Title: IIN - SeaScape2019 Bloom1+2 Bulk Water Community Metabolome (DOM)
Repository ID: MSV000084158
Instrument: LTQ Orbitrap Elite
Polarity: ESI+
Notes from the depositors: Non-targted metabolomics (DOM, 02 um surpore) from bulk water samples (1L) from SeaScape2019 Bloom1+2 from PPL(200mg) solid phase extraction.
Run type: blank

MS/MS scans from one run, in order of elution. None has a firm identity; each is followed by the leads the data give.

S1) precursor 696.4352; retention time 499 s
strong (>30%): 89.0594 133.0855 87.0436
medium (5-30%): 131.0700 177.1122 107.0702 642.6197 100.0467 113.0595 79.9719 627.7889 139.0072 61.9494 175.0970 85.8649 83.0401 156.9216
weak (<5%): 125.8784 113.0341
Likely HO-PEG15-OH, OCCOCCOCCOCCOCCOCCOCCOCCOCCOCCOCCOCCOCCOCCOCCO (C30H62O16, [M+NH4]+). Class: Organooxygen compounds. Confidence 0.87.
Possible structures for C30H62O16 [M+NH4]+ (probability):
- HO-PEG15-OH, OCCOCCOCCOCCOCCOCCOCCOCCOCCOCCOCCOCCOCCOCCOCCO, p=0.87
- not listed, p=0.13

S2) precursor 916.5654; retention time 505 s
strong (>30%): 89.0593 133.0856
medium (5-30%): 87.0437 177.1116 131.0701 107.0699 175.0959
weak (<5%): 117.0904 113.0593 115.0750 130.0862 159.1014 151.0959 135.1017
Likely OCCOCCOCCOCCOCCOCCOCCOCCOCCOCCOCCOCCOCCOCCOCCOCCOCCOCCOCCOCCO (C40H82O21, [M+NH4]+). Class: Organooxygen compounds. Confidence 0.77.
Possible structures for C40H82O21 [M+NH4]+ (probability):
- OCCOCCOCCOCCOCCOCCOCCOCCOCCOCCOCCOCCOCCOCCOCCOCCOCCOCCOCCOCCO, p=0.77
- not listed, p=0.23

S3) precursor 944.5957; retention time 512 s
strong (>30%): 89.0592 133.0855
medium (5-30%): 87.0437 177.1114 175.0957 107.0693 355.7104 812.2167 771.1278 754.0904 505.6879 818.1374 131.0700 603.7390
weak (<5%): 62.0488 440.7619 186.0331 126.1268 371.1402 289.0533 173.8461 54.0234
Tentative composition C42H90NO21+. Confidence 0.61.

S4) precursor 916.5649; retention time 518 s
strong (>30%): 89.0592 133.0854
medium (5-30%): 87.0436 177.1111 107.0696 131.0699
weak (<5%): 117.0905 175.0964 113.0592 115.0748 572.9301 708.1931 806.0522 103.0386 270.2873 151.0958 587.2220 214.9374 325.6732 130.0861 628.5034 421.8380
Likely OCCOCCOCCOCCOCCOCCOCCOCCOCCOCCOCCOCCOCCOCCOCCOCCOCCOCCOCCOCCO (C40H82O21, [M+NH4]+). Class: Organooxygen compounds. Confidence 0.77.
Possible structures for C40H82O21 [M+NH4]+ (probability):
- OCCOCCOCCOCCOCCOCCOCCOCCOCCOCCOCCOCCOCCOCCOCCOCCOCCOCCOCCOCCO, p=0.77
- not listed, p=0.23

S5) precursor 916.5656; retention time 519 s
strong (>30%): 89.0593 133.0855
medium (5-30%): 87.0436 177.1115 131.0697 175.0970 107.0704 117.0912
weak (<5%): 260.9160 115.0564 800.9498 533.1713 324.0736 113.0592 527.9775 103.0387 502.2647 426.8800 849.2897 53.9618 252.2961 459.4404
Likely OCCOCCOCCOCCOCCOCCOCCOCCOCCOCCOCCOCCOCCOCCOCCOCCOCCOCCOCCOCCO (C40H82O21, [M+NH4]+). Class: Organooxygen compounds. Confidence 0.76.
Possible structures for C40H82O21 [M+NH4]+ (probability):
- OCCOCCOCCOCCOCCOCCOCCOCCOCCOCCOCCOCCOCCOCCOCCOCCOCCOCCOCCOCCO, p=0.76
- not listed, p=0.24

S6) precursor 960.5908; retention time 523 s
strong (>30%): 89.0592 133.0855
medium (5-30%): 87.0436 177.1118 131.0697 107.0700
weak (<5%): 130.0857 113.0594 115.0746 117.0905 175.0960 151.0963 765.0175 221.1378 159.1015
Likely OCCOCCOCCOCCOCCOCCOCCOCCOCCOCCOCCOCCOCCOCCOCCOCCOCCOCCOCCOCCOCCO (C42H86O22, [M+NH4]+). Class: Organooxygen compounds. Confidence 0.77.
Possible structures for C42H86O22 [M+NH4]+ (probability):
- OCCOCCOCCOCCOCCOCCOCCOCCOCCOCCOCCOCCOCCOCCOCCOCCOCCOCCOCCOCCOCCO, p=0.77
- not listed, p=0.23

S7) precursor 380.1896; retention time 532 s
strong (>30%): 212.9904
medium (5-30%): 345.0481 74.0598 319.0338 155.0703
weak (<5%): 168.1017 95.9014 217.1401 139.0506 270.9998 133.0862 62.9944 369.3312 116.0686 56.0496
Tentative composition C16H30NO9+. This ion alone may not settle the call. Much of the strong signal is not assigned to this ion.

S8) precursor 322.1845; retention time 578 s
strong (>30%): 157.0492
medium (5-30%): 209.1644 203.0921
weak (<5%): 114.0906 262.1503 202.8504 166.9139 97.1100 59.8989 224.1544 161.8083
Ion C14H28NO7+, likely [M+NH4]+ of C14H24O7; structure open. This scan alone may not settle the call. Confidence 0.89.

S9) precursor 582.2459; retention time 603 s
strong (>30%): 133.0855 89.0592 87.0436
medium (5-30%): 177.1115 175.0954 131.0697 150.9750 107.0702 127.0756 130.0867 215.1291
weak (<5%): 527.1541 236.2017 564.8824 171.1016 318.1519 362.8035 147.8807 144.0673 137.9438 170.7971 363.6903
Tentatively OCCOCCOCCOCCOCCOCCOCCOCCOCCOCCOCCBr or a related isomer (C22H45BrO11, [M+NH4]+). Confidence 0.50.
Possible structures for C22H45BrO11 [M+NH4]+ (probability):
- OCCOCCOCCOCCOCCOCCOCCOCCOCCOCCOCCBr, p=0.40
- not listed, p=0.60

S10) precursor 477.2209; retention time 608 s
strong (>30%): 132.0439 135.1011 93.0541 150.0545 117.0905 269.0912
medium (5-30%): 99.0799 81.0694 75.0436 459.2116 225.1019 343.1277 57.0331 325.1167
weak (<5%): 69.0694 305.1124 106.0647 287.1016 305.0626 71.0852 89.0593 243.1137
Precursor loses H2O to 459.2116. Ion C24H33N2O8+, likely [M+H]+ of C24H32N2O8; structure open. Class: Benzene and substituted derivatives. Confidence 0.74.

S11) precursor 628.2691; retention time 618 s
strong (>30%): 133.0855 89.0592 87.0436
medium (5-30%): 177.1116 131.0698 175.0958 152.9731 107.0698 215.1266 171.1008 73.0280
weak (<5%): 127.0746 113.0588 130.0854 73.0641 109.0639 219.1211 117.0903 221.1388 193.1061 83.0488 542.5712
Tentatively OCCOCCOCCOCCOCCOCCOCCOCCOCCOCCOCCOCCBr (C24H49BrO12, [M+NH4]+). What was isolated is the M+2 isotope of that ion. Confidence 0.61.

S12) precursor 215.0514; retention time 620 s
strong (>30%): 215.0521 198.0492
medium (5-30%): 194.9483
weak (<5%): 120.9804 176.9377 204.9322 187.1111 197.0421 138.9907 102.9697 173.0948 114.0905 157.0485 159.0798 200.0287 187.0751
Ranked ion formulas (unconfirmed): C13H11OS+ 0.47.

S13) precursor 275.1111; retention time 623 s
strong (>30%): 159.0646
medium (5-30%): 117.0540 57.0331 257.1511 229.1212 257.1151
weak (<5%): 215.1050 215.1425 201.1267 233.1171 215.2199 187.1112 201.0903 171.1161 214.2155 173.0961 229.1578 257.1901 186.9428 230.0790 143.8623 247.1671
Tentative composition C12H19O7+. Confidence 0.57.
Possible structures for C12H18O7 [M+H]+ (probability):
- 2,3-diacetyloxypropyl 4-oxopentanoate, CC(=O)CCC(=O)OCC(COC(C)=O)OC(C)=O, p=0.09
- CC(=O)CCC(=O)OC(COC(C)=O)COC(C)=O (in silico), p=0.08
- not listed, p=0.83

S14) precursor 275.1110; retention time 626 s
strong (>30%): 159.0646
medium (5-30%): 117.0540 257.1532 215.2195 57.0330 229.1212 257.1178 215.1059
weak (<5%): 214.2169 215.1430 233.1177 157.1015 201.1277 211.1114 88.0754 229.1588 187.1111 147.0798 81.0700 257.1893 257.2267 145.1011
Tentative composition C12H19O7+. Confidence 0.57.
Possible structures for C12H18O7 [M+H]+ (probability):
- 2,3-diacetyloxypropyl 4-oxopentanoate, CC(=O)CCC(=O)OCC(COC(C)=O)OC(C)=O, p=0.09
- CC(=O)CCC(=O)OC(COC(C)=O)COC(C)=O (in silico), p=0.08
- not listed, p=0.83

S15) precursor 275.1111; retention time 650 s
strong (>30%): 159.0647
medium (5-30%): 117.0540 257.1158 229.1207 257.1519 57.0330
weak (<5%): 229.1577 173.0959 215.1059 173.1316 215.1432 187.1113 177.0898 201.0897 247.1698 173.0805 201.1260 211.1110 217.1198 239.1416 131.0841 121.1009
Tentative composition C12H19O7+. Confidence 0.57.
Possible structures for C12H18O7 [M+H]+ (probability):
- 2,3-diacetyloxypropyl 4-oxopentanoate, CC(=O)CCC(=O)OCC(COC(C)=O)OC(C)=O, p=0.09
- CC(=O)CCC(=O)OC(COC(C)=O)COC(C)=O (in silico), p=0.08
- not listed, p=0.83

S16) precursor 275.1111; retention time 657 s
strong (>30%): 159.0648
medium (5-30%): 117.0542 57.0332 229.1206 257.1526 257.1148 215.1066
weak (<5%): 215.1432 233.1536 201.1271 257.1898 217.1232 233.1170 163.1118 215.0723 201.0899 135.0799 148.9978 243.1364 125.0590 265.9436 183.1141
Tentative composition C12H19O7+. Confidence 0.57.
Possible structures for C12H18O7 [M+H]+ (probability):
- 2,3-diacetyloxypropyl 4-oxopentanoate, CC(=O)CCC(=O)OCC(COC(C)=O)OC(C)=O, p=0.09
- CC(=O)CCC(=O)OC(COC(C)=O)COC(C)=O (in silico), p=0.08
- not listed, p=0.83

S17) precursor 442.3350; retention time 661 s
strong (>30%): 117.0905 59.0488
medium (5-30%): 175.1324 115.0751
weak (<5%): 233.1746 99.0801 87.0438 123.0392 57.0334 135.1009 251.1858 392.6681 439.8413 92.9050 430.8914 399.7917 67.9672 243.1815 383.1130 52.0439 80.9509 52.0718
Likely PPG (7), CC(O)COC(C)COC(C)COC(C)COC(C)COC(C)COC(C)CO (C21H44O8, [M+NH4]+). Class: Organooxygen compounds. Confidence 0.85.
Possible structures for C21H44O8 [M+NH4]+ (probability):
- PPG (7), CC(O)COC(C)COC(C)COC(C)COC(C)COC(C)COC(C)CO, p=0.85
- CC(O)COCC(C)OCC(C)OCC(C)OCC(C)OCC(C)OCC(C)O, p=0.03
- not listed, p=0.12

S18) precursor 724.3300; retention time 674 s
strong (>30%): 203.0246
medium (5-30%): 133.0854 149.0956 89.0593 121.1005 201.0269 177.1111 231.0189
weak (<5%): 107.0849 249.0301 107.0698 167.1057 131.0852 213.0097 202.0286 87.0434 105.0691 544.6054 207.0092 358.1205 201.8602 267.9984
Fragments with one fitting formula: 149.0956 C10H13O+, 133.0854 C6H13O3+, 89.0593 C4H9O2+. Possible markers: 133.0854 (polyethylene glycol unit), 89.0593 (polyethylene glycol unit).

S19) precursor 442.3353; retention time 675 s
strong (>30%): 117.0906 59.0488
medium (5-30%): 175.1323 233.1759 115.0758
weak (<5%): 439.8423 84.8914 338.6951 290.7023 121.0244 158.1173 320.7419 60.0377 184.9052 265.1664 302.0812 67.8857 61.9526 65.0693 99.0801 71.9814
Likely PPG (7), CC(O)COC(C)COC(C)COC(C)COC(C)COC(C)COC(C)CO (C21H44O8, [M+NH4]+). Class: Organooxygen compounds. Confidence 0.82.
Possible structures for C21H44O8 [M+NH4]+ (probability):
- PPG (7), CC(O)COC(C)COC(C)COC(C)COC(C)COC(C)COC(C)CO, p=0.82
- CC(O)COCC(C)OCC(C)OCC(C)OCC(C)OCC(C)OCC(C)O, p=0.03
- not listed, p=0.15

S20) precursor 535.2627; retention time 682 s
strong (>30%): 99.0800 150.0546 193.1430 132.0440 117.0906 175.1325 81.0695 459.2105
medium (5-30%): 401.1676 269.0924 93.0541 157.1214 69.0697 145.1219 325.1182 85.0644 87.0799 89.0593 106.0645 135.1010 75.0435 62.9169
Ion C27H39N2O9+, likely [M+H]+ of C27H38N2O9; structure open. Confidence 0.75.

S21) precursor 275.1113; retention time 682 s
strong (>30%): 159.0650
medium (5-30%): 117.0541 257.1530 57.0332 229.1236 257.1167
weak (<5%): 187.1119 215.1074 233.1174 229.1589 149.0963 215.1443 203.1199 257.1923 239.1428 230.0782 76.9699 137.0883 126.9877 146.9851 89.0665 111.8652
Tentative composition C12H19O7+. Confidence 0.57.
Possible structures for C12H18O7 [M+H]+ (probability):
- 2,3-diacetyloxypropyl 4-oxopentanoate, CC(=O)CCC(=O)OCC(COC(C)=O)OC(C)=O, p=0.09
- CC(=O)CCC(=O)OC(COC(C)=O)COC(C)=O (in silico), p=0.08
- not listed, p=0.83

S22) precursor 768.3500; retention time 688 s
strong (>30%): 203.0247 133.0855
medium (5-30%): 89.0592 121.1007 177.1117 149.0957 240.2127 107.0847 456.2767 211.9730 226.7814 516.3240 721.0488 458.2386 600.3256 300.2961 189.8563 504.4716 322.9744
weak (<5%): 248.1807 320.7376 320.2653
Fragments with one fitting formula: 133.0855 C6H13O3+, 121.1007 C9H13+, 89.0592 C4H9O2+. Possible markers: 133.0855 (polyethylene glycol unit), 89.0592 (polyethylene glycol unit).
